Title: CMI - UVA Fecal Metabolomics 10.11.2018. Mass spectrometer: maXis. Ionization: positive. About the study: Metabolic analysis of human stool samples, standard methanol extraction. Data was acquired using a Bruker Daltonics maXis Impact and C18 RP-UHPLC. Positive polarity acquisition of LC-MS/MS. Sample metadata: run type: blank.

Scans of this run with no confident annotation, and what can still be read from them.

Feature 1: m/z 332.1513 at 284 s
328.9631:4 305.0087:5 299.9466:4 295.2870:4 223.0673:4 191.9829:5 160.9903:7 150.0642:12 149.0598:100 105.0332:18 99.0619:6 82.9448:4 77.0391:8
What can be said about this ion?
Diethylene glycol dibenzoate, O=C(OCCOCCOC(=O)c1ccccc1)c1ccccc1; C18H18O5, [M+NH4]+. No standard was run. A better scan would help confirm this.
Structure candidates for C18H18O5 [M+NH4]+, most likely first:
  Diethylene glycol dibenzoate, O=C(OCCOCCOC(=O)c1ccccc1)c1ccccc1 (91%)
  other (9%)

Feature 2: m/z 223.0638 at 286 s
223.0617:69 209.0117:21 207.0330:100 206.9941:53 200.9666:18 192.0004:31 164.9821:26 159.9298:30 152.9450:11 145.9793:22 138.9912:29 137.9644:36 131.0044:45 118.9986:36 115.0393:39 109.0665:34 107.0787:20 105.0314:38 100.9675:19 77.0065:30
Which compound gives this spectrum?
Precursor loses C6H10O4 to 77.0065. Low-mass fragments fit 115.0393 C5H7O3+. No formula scored well. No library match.

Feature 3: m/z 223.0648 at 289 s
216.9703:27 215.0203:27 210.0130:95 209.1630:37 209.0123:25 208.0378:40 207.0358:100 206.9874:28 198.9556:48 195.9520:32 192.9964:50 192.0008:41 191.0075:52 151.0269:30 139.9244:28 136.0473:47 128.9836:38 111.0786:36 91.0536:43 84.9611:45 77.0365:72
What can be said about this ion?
Tentative composition C9H19S3+. A better scan would help confirm this. Much of the strong signal is not assigned to this ion.

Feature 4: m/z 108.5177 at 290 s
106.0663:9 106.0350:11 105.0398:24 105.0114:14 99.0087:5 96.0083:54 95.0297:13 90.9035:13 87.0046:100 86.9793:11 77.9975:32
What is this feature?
No formula scored well. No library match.

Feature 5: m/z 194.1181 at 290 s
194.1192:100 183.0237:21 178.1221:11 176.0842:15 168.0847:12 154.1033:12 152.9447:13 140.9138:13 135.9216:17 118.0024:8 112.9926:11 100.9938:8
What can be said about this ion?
Tentative composition C11H16NO2+.

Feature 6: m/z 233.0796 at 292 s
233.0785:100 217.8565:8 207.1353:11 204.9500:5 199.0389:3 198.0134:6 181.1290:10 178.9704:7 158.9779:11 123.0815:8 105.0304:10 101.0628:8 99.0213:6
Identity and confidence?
Tentative composition C11H14NaO4+. A better scan would help confirm this.

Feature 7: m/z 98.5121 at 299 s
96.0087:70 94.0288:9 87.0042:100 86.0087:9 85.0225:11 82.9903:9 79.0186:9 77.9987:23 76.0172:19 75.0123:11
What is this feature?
No formula scored well. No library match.

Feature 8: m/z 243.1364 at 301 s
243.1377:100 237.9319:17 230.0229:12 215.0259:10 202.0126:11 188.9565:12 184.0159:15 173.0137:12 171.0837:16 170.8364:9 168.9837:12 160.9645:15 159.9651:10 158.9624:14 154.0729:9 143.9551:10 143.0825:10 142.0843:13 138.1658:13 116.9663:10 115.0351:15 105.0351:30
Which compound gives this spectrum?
Tentative composition C14H20NaO2+. This ion alone may not settle the call. Much of the strong signal is not assigned to this ion.

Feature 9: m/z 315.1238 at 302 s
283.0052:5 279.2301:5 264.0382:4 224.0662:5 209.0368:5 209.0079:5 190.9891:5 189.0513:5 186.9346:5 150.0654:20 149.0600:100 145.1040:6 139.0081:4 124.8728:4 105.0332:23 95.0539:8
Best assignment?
[M+H]+ of C18H18O5, probably Diethylene glycol dibenzoate, O=C(OCCOCCOC(=O)c1ccccc1)c1ccccc1. A better scan would help confirm this.
Structure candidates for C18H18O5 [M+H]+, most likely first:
  Diethylene glycol dibenzoate, O=C(OCCOCCOC(=O)c1ccccc1)c1ccccc1 (82%)
  other (18%)

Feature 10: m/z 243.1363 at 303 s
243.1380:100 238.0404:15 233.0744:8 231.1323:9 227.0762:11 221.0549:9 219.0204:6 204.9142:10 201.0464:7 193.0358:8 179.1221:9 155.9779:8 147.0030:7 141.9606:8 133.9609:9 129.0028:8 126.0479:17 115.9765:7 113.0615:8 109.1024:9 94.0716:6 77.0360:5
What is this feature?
Tentative composition C14H20NaO2+. This ion alone may not settle the call.

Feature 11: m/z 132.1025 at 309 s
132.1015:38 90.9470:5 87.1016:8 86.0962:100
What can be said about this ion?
Precursor loses CH2O2 to 86.0962. Tentatively Leucine, CC(C)CC(N)C(=O)O or a related isomer (C6H13NO2, [M+H]+). Likely class: Carboxylic acids and derivatives. A better scan would help confirm this.
Structure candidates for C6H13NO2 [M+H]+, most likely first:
  Leucine, CC(C)CC(N)C(=O)O (57%)
  Isoleucine, CCC(C)C(N)C(=O)O (6%)
  other (37%)

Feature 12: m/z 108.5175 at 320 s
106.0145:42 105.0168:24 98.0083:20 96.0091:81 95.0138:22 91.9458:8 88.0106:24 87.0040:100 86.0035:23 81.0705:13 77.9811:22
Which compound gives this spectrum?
No formula scored well. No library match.

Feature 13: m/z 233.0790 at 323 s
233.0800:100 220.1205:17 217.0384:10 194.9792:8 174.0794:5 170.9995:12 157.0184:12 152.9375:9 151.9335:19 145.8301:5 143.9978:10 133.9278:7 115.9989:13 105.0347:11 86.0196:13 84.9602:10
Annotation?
Tentative composition C11H14NaO4+. A better scan would help confirm this.

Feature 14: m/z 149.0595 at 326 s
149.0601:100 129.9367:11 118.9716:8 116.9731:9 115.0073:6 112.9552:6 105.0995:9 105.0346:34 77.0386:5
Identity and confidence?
Assigned ions: 105.0346 C7H5O+, 77.0386 C6H5+. [M+H]+ of C9H8O2; best candidate, uncertain: Cinnamic acid, O=C(O)C=Cc1ccccc1.

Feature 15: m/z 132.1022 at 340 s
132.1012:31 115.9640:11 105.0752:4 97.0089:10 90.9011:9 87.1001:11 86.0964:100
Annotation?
Precursor loses CH2O2 to 86.0964. Tentatively Leucine, CC(C)CC(N)C(=O)O or a related isomer (C6H13NO2, [M+H]+).
Structure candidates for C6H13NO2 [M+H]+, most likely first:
  Leucine, CC(C)CC(N)C(=O)O (52%)
  Isoleucine, CCC(C)C(N)C(=O)O (7%)
  other (41%)

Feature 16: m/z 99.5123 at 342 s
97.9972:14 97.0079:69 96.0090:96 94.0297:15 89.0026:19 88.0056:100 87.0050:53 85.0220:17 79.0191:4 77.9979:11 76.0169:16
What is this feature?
No formula scored well. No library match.

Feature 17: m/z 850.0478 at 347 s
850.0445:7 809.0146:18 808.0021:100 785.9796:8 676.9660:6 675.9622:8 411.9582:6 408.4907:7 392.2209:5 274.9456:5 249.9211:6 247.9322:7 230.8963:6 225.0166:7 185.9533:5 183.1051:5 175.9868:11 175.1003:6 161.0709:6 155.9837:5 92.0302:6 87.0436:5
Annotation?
Precursor loses C3H6 to 808.0021. Low-mass fragments fit 87.0436 C4H7O2+. No formula scored well. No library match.

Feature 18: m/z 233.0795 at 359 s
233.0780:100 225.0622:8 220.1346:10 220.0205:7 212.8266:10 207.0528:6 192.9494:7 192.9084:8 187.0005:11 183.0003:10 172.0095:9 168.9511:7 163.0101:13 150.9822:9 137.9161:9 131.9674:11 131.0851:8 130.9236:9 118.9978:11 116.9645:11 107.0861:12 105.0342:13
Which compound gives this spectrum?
Tentative composition C11H14NaO4+. A better scan would help confirm this.

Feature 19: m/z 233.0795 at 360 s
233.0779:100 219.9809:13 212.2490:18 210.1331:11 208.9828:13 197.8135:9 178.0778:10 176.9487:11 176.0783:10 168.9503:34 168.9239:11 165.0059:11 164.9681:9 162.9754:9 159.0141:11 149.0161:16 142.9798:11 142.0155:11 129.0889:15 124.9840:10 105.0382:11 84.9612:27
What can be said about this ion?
Tentative composition C11H14NaO4+. A better scan would help confirm this. Much of the strong signal is not assigned to this ion.

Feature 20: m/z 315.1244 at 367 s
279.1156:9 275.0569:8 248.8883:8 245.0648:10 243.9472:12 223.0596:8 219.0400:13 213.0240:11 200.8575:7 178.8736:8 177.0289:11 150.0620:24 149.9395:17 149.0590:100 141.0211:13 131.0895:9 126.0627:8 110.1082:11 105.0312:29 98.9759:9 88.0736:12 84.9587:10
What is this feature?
Fragments: 223.0596 C11H11O5+, 149.0590 C9H9O2+. C18H19O5+; most likely C18H18O5 as [M+H]+. No structure assigned. Much of the strong signal is not assigned to this ion.

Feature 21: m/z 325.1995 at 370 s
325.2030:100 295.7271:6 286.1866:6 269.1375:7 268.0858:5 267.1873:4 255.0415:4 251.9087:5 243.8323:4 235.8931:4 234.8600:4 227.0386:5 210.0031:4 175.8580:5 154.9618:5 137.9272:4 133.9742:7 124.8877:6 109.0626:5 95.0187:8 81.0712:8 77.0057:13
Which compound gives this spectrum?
Precursor loses C4H8 to 269.1375. Low-mass fragments fit 81.0712 C6H9+. No formula scored well. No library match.

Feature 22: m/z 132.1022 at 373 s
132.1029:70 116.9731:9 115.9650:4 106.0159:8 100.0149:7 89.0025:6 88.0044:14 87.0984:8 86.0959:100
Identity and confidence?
Precursor loses CH2O2 to 86.0959. C6H14NO2+; most likely C6H13NO2 as [M+H]+. No structure assigned. Likely class: Carboxylic acids and derivatives. A better scan would help confirm this.
Structure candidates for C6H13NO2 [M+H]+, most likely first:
  Leucine, CC(C)CC(N)C(=O)O (47%)
  Isoleucine, CCC(C)C(N)C(=O)O (6%)
  other (47%)
